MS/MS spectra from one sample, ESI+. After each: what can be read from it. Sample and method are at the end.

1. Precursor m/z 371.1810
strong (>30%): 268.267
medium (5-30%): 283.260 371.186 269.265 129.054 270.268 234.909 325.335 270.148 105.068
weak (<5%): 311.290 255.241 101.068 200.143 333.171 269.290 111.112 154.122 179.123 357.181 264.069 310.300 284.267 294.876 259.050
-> Likely siloxane background ion. This scan alone may not settle the call. (p = 0.93). Eluted at 8.8 min.

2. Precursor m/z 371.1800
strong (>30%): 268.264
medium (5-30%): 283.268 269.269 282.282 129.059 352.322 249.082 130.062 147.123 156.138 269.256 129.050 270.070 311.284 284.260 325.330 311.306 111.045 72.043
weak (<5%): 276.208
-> Likely siloxane background ion. This scan alone may not settle the call. (p = 0.93). Eluted at 8.8 min.

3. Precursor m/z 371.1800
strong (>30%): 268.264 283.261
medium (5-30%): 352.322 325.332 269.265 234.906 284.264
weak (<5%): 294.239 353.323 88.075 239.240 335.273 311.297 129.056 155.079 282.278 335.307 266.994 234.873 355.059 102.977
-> Likely siloxane background ion. This scan alone may not settle the call. (p = 0.93). Eluted at 8.8 min.

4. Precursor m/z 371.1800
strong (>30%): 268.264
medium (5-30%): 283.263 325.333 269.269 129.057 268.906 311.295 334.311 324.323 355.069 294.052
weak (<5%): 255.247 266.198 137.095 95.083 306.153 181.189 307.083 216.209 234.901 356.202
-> Likely siloxane background ion. This scan alone may not settle the call. (p = 0.93). Eluted at 8.9 min.

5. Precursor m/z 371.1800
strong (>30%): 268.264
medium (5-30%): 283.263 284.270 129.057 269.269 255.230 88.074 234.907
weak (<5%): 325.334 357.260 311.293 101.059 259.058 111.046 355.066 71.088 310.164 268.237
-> Likely siloxane background ion. This scan alone may not settle the call. (p = 0.93). Eluted at 8.9 min.

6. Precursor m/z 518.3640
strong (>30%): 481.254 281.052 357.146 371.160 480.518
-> Likely siloxane background ion. This scan alone may not settle the call. (p = 0.93). Eluted at 10.5 min.

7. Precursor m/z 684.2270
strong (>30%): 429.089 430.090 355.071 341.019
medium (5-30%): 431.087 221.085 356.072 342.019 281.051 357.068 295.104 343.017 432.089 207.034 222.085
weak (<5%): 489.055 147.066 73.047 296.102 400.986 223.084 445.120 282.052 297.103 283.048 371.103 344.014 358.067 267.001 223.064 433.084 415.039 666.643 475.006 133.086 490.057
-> Likely siloxane background ion. (p = 0.95). Eluted at 11.3 min.

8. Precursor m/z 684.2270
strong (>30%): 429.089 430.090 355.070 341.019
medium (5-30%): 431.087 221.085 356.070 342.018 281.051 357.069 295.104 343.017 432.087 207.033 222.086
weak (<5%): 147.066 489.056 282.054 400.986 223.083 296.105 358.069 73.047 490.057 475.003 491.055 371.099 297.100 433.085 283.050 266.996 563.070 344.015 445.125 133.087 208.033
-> Likely siloxane background ion. (p = 0.95). Eluted at 11.4 min.

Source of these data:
Species: Camellia sinensis
Material: green tea
Title: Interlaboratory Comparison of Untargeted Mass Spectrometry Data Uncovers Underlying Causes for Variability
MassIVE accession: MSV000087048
